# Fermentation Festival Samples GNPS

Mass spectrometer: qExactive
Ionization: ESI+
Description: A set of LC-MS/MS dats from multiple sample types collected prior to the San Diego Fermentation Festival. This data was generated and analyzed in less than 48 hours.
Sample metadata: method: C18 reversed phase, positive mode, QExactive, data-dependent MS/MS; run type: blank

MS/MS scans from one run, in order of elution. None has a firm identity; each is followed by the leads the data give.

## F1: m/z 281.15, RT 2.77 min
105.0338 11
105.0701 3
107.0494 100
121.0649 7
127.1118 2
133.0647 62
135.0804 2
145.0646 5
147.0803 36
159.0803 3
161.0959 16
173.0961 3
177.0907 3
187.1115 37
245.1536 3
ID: Fragments with one fitting formula: 121.0649 C8H9O+, 107.0494 C7H7O+.

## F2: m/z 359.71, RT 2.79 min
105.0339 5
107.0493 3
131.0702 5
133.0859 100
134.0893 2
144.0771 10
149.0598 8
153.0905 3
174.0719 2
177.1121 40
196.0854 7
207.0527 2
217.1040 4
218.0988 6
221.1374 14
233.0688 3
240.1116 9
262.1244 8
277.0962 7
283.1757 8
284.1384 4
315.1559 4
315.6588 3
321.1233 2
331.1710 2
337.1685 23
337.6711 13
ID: Fragments with one fitting formula: 133.0859 C6H13O3+, 131.0702 C6H11O3+. Possible markers: 133.0859 (polyethylene glycol unit).

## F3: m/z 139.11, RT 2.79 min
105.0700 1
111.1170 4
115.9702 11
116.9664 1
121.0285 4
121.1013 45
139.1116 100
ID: Fragments with one fitting formula: 111.1170 C8H15+.

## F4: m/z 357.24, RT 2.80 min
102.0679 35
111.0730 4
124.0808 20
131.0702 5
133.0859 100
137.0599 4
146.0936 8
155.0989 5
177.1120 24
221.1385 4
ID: Fragments with one fitting formula: 133.0859 C6H13O3+. Possible markers: 133.0859 (polyethylene glycol unit).

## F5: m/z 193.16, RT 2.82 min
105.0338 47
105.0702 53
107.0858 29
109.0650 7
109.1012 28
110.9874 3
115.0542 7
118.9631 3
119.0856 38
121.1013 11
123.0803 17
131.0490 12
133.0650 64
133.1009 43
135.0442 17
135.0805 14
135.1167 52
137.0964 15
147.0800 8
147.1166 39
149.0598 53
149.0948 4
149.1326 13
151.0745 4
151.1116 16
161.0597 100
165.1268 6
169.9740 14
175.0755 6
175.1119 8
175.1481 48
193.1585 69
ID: Fragments with one fitting formula: 149.1326 C11H17+, 147.1166 C11H15+, 137.0964 C9H13O+, 135.1167 C10H15+, 135.0805 C9H11O+, 133.1009 C10H13+, 119.0856 C9H11+, 109.1012 C8H13+, 109.0650 C7H9O+, 107.0858 C8H11+, 105.0702 C8H9+.

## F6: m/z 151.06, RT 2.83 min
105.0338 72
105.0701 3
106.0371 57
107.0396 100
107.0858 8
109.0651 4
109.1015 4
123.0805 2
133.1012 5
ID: No confident match or formula.

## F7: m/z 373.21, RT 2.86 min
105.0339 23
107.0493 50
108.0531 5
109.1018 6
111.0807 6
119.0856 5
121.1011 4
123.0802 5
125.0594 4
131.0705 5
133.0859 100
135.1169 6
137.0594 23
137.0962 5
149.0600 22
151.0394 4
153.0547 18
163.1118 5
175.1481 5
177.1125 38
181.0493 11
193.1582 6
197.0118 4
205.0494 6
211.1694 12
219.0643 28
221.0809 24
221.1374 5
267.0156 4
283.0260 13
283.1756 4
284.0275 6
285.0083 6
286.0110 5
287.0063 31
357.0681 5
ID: Fragments with one fitting formula: 153.0547 C8H9O3+, 135.1169 C10H15+, 133.0859 C6H13O3+, 111.0807 C7H11O+, 109.1018 C8H13+, 107.0493 C7H7O+. Possible markers: 133.0859 (polyethylene glycol unit).

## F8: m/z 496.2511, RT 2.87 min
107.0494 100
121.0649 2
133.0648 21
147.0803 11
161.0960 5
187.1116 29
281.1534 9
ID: Fragments with one fitting formula: 107.0494 C7H7O+.

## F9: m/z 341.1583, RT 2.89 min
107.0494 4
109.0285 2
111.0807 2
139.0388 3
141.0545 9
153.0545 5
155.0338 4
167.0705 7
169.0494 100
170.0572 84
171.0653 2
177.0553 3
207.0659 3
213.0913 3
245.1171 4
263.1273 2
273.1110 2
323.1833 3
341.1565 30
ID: No confident match or formula.

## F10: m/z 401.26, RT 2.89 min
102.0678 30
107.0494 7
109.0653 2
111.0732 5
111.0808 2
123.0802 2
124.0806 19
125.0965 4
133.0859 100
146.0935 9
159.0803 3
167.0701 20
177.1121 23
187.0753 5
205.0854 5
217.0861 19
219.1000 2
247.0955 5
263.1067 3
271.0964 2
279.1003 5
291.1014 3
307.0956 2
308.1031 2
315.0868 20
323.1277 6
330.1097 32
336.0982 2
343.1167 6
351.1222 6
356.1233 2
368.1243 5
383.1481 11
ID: Fragments with one fitting formula: 133.0859 C6H13O3+, 107.0494 C7H7O+. Possible markers: 133.0859 (polyethylene glycol unit).

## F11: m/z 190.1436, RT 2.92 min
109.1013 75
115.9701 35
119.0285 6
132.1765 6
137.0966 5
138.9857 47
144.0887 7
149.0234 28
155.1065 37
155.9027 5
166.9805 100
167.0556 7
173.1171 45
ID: Unassigned.

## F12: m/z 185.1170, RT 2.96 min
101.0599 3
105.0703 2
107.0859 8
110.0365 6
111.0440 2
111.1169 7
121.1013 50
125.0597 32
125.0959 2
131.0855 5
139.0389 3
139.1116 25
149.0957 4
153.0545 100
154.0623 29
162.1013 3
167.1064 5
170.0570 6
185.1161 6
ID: Fragments with one fitting formula: 125.0597 C7H9O2+, 111.1169 C8H15+, 107.0859 C8H11+.

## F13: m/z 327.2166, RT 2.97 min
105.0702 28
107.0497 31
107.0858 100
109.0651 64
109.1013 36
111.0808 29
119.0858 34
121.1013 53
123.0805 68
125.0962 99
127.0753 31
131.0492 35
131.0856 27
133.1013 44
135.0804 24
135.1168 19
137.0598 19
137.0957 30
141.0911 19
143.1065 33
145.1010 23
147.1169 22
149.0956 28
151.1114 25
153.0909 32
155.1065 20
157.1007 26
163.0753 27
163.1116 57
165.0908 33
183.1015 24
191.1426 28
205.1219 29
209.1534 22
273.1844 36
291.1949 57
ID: Fragments with one fitting formula: 147.1169 C11H15+, 141.0911 C8H13O2+, 135.1168 C10H15+, 135.0804 C9H11O+, 133.1013 C10H13+, 127.0753 C7H11O2+, 125.0962 C8H13O+, 123.0805 C8H11O+, 119.0858 C9H11+, 111.0808 C7H11O+, 109.1013 C8H13+, 109.0651 C7H9O+, 107.0858 C8H11+, 107.0497 C7H7O+, 105.0702 C8H9+.

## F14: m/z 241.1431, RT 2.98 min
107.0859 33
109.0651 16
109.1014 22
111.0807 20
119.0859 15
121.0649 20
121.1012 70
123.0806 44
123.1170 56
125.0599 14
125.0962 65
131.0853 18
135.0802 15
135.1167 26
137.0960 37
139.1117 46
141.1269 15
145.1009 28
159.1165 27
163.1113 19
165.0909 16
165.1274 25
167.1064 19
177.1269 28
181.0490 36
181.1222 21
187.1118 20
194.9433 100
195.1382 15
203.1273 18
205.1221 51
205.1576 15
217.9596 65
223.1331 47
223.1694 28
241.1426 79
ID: Fragments with one fitting formula: 165.1274 C11H17O+, 139.1117 C9H15O+, 137.0960 C9H13O+, 135.1167 C10H15+, 125.0962 C8H13O+, 125.0599 C7H9O2+, 123.1170 C9H15+, 123.0806 C8H11O+, 121.0649 C8H9O+, 119.0859 C9H11+, 111.0807 C7H11O+, 109.1014 C8H13+, 109.0651 C7H9O+, 107.0859 C8H11+.

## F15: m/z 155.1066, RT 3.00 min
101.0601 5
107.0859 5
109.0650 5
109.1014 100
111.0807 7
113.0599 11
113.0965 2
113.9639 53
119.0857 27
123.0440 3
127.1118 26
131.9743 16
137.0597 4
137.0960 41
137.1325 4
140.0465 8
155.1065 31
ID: Fragments with one fitting formula: 137.0960 C9H13O+, 127.1118 C8H15O+, 113.0599 C6H9O2+, 111.0807 C7H11O+, 109.1014 C8H13+, 109.0650 C7H9O+, 101.0601 C5H9O2+.

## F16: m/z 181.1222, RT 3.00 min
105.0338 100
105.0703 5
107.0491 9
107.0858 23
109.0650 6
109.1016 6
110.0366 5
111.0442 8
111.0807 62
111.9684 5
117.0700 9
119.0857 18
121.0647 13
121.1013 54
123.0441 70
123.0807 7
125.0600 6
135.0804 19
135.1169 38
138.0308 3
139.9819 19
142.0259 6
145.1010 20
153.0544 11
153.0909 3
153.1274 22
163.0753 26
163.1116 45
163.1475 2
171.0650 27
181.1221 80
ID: Fragments with one fitting formula: 153.1274 C10H17O+, 135.1169 C10H15+, 135.0804 C9H11O+, 125.0600 C7H9O2+, 123.0807 C8H11O+, 123.0441 C7H7O2+, 121.0647 C8H9O+, 119.0857 C9H11+, 111.0807 C7H11O+, 111.0442 C6H7O2+, 109.1016 C8H13+, 109.0650 C7H9O+, 107.0858 C8H11+, 107.0491 C7H7O+.
